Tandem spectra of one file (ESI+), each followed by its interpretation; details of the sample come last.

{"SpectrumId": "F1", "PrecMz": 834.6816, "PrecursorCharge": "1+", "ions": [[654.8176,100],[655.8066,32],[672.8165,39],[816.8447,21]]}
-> Best ion formula, uncertain: C48H93NNaO8+. This ion alone may not settle the call. It comes off at 1474 s.

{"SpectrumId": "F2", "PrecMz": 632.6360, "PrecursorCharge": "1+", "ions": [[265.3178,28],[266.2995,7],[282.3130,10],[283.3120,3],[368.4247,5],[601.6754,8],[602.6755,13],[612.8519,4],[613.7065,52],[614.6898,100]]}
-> The ion is C42H82NO2+. This scan alone may not settle the call. Some main peaks are unassigned, so the spectrum may be mixed. It comes off at 1477 s.

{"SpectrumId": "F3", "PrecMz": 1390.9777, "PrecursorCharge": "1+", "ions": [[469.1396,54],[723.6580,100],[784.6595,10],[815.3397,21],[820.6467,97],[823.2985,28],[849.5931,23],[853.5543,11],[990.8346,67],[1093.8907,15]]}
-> Best ion formula, uncertain: C75H142NO17P2+. This scan alone may not settle the call. It comes off at 1479 s.

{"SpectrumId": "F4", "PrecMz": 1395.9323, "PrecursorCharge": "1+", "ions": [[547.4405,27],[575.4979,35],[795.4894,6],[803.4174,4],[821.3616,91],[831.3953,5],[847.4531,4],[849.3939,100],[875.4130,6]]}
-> Best ion formula, uncertain: C75H138NaO17P2+. This scan alone may not settle the call. Some main peaks are unassigned, so the spectrum may be mixed. It comes off at 1480 s.

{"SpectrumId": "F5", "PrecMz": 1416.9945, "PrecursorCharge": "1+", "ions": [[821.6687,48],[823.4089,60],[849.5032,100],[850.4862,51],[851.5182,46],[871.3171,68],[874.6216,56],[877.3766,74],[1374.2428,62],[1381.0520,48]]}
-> Best ion formula, uncertain: C77H144NO17P2+. This scan alone may not settle the call. Some main peaks are unassigned, so the spectrum may be mixed. It comes off at 1484 s.

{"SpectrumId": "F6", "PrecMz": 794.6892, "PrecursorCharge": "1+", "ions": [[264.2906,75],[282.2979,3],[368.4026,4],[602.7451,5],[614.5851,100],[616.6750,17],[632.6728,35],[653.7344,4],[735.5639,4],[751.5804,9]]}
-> C48H92NO7+; most likely C48H93NO8 as [M+H-H2O]+. No structure assigned. Likely class: Sphingolipids. This scan alone may not settle the call. Estimated probability 0.92. It comes off at 1484 s.
Assigned peaks: m/z 632.6728 C43H86NO+; m/z 616.6750 C43H86N+

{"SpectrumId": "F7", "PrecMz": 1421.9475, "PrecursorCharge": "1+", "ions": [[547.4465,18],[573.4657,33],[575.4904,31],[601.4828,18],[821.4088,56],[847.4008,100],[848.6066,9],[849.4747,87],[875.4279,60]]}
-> Best ion formula, uncertain: C77H140NaO17P2+. This ion alone may not settle the call. Some main peaks are unassigned, so the spectrum may be mixed. It comes off at 1486 s.

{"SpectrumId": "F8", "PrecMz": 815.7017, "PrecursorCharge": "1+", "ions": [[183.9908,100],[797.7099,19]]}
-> Best ion formula, uncertain: C47H96N2O6P+. This scan alone may not settle the call. It comes off at 1487 s.

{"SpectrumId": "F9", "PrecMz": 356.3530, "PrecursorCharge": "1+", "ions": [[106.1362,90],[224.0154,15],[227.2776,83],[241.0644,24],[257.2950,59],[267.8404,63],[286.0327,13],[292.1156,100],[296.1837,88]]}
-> The ion is C22H46NO2+. It comes off at 1488 s.

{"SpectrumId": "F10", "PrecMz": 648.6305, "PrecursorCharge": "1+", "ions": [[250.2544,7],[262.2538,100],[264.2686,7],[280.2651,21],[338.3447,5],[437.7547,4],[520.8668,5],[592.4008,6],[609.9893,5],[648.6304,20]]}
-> C42H82NO3+; most likely C42H81NO3 as [M+H]+. No structure assigned. This scan alone may not settle the call. Estimated probability 0.93. It comes off at 1488 s.
Assigned peaks: m/z 648.6304 C42H82NO3+ (precursor); m/z 280.2651 C18H34NO+; m/z 264.2686 C18H34N+; m/z 262.2538 C18H32N+; m/z 250.2544 C17H32N+

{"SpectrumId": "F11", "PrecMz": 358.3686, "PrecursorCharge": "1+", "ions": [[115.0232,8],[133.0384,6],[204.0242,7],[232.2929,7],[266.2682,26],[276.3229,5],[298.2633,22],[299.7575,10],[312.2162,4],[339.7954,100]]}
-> Best ion formula, uncertain: C22H48NO2+. It comes off at 1489 s.

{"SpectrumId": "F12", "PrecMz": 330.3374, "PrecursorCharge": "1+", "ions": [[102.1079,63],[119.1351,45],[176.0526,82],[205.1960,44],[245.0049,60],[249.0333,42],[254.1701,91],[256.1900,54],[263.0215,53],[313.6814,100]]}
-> The ion is C20H44NO2+. Some main peaks are unassigned, so the spectrum may be mixed. It comes off at 1490 s.

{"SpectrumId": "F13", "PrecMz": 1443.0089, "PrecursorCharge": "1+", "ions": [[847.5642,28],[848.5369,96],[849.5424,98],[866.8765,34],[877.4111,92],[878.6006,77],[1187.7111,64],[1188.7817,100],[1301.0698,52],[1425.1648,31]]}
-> Best ion formula, uncertain: C79H146NO17P2+. Some main peaks are unassigned, so the spectrum may be mixed. It comes off at 1490 s.

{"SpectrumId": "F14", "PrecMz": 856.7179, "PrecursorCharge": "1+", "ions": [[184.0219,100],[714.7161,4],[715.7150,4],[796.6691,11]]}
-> Best ion formula, uncertain: C50H99NO7P+. This scan alone may not settle the call. Some main peaks are unassigned, so the spectrum may be mixed. It comes off at 1495 s.

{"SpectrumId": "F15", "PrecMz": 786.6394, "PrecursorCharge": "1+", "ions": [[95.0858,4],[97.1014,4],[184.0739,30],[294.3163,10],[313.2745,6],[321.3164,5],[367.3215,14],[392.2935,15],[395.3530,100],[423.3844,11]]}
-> A weak lead: PE O-40:2, C45H88NO7P, [M+H]+. Estimated probability 0.55. It comes off at 1495 s.
Assigned peaks: m/z 423.3844 C27H51O3+; m/z 395.3530 C25H47O3+; m/z 392.2935 C20H43NO4P+; m/z 367.3215 C23H43O3+; m/z 321.3164 C22H41O+; m/z 313.2745 C19H37O3+; m/z 294.3163 C20H40N+; m/z 184.0739 C5H15NO4P+; m/z 97.1014 C7H13+; m/z 95.0858 C7H11+

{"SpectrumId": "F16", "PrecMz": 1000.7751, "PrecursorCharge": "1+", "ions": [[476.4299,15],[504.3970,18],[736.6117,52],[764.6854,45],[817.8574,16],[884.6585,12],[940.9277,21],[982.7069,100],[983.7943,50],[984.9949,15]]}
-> Best ion formula, uncertain: C60H107NO8P+. This scan alone may not settle the call. It comes off at 1497 s.

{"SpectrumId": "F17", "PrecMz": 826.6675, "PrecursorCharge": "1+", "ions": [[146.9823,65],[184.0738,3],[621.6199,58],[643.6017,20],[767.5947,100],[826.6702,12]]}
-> C46H94NNaO7P+; most likely C46H94NO7P as [M+Na]+. No structure assigned. Likely class: Glycerophospholipids. Estimated probability 0.78. It comes off at 1499 s.
Assigned peaks: m/z 826.6702 C46H94NNaO7P+ (precursor); m/z 767.5947 C43H85NaO7P+ loss of C3H9N; m/z 621.6199 C41H81O3+; m/z 146.9823 C2H5NaO4P+

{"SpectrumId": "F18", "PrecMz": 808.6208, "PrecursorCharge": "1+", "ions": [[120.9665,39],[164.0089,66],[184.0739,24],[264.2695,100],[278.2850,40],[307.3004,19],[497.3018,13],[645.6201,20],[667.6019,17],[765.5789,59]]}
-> Best ion formula, uncertain: C47H87NO7P+. This scan alone may not settle the call. Estimated probability 0.77. It comes off at 1500 s.
Assigned peaks: m/z 765.5789 C45H82O7P+ loss of C2H5N; m/z 667.6019 C45H79O3+; m/z 645.6201 C43H81O3+; m/z 307.3004 C21H39O+; m/z 278.2850 C19H36N+; m/z 264.2695 C18H34N+; m/z 184.0739 C5H15NO4P+

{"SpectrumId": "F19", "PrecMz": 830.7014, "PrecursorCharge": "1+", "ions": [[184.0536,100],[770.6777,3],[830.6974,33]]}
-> A weak lead: PC O-40:1, C48H97NO7P, [M]+. Estimated probability 0.54. It comes off at 1501 s.

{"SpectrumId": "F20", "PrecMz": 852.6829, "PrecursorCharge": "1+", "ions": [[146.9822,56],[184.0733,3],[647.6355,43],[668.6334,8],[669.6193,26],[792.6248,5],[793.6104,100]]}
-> C48H96NNaO7P+; most likely C48H96NO7P as [M+Na]+. No structure assigned. Likely class: Glycerophospholipids. Estimated probability 0.77. It comes off at 1501 s.
Assigned peaks: m/z 793.6104 C45H87NaO7P+ loss of C3H9N; m/z 792.6248 C45H88NNaO6P+ loss of C3H8O; m/z 146.9822 C2H5NaO4P+

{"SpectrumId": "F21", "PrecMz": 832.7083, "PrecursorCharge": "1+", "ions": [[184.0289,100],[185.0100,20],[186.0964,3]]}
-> Best ion formula, uncertain: C48H97NO7P+. The selected precursor is its M+2 isotope peak. Estimated probability 0.71. It comes off at 1502 s.

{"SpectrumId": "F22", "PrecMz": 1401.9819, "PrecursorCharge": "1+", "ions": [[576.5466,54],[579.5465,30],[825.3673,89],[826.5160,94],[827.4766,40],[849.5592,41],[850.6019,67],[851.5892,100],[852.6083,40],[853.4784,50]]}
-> Best ion formula, uncertain: C77H143O17P2+. This ion alone may not settle the call. Some main peaks are unassigned, so the spectrum may be mixed. It comes off at 1505 s.

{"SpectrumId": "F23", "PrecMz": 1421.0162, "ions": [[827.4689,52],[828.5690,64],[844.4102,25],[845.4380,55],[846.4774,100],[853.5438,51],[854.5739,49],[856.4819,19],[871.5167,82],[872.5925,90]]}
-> Best ion formula, uncertain: C77H146NO17P2+. The selected precursor is its M+2 isotope peak. It comes off at 1506 s.

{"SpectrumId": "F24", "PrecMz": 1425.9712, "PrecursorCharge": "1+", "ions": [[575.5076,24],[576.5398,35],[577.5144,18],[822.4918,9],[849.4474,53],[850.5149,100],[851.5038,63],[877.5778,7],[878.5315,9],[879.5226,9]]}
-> Best ion formula, uncertain: C77H142NaO17P2+. The selected precursor is its M+2 isotope peak. It comes off at 1508 s.

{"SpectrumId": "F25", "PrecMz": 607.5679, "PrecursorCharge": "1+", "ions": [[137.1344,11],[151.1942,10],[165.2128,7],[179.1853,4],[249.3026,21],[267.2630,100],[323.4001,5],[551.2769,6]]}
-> The ion is C39H75O4+. This scan alone may not settle the call. Some main peaks are unassigned, so the spectrum may be mixed. It comes off at 1511 s.

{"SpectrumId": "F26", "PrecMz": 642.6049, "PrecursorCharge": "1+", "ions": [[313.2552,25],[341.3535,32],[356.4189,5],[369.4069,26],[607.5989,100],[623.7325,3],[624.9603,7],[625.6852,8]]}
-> Best ion formula, uncertain: C39H80NO5+. Some main peaks are unassigned, so the spectrum may be mixed. It comes off at 1513 s.

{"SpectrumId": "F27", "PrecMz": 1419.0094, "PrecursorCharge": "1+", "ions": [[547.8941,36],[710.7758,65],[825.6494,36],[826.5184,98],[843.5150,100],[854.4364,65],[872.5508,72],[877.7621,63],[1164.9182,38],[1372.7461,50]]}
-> Best ion formula, uncertain: C77H146NO17P2+. Some main peaks are unassigned, so the spectrum may be mixed. It comes off at 1514 s.

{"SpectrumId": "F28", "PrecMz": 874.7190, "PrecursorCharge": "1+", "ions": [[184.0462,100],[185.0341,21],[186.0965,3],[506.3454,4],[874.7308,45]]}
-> Best ion formula, uncertain: C50H99NO8P+. The selected precursor is its M+2 isotope peak. It comes off at 1514 s.

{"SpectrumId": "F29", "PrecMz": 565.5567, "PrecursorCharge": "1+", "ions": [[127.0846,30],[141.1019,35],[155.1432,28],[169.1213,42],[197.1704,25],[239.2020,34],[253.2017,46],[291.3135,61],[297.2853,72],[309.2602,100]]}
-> Low-mass fragments fit 155.1432 C10H19O+. It comes off at 1515 s.

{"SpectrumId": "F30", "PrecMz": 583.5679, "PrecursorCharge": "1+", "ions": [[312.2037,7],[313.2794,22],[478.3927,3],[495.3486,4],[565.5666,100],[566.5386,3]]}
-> The ion is C37H75O4+. This scan alone may not settle the call. Some main peaks are unassigned, so the spectrum may be mixed. It comes off at 1516 s.

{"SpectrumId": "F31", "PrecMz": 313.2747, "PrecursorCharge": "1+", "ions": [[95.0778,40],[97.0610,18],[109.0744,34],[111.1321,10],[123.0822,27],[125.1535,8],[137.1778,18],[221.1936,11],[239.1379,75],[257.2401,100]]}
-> The ion is C19H37O3+. This scan alone may not settle the call. Some main peaks are unassigned, so the spectrum may be mixed. It comes off at 1516 s.

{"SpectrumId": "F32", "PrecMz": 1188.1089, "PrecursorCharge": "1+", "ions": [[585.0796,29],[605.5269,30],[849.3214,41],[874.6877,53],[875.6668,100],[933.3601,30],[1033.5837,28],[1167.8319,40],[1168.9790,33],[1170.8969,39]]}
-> Best ion formula, uncertain: C74H148NaO8+. This ion alone may not settle the call. It comes off at 1518 s.

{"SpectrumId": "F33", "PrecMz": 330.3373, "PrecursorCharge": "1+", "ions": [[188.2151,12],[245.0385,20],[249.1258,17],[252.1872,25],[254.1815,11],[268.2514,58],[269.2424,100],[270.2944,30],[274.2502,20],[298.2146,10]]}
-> Best ion formula, uncertain: C20H44NO2+. Some main peaks are unassigned, so the spectrum may be mixed. It comes off at 1521 s.

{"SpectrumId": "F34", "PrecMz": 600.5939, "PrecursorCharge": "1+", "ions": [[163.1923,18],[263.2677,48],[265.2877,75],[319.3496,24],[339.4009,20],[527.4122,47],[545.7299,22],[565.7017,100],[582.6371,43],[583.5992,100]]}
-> Best ion formula, uncertain: C37H78NO4+. Some main peaks are unassigned, so the spectrum may be mixed. It comes off at 1522 s.

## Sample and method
Sample origin: Homo sapiens
MS platform: LTQ Orbitrap Velos
Strain: HEK293T
Material: cells
Treatment: viral protein NSP5 C145A mutant plasmid
Time: 48 h
Title: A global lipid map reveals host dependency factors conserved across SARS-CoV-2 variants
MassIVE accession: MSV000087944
